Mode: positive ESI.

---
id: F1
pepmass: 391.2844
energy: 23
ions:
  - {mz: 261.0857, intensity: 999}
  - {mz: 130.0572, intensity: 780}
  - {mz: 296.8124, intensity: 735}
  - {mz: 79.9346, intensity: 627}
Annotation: Ion formula probably C24H39O4+. Some main peaks are unassigned, so the spectrum may be mixed. Observed at 1511 s.

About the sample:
Species: Homo sapiens
Mass spectrometer: Thermo Orbitrap Exploris 240
Sample metadata: material: cultured fibroblast cells; strain: HFF-hTERT fibroblasts; treatment: mock infection; time: 72 hours post infection; sample source: Primary human fibroblast cells (HFF)
Data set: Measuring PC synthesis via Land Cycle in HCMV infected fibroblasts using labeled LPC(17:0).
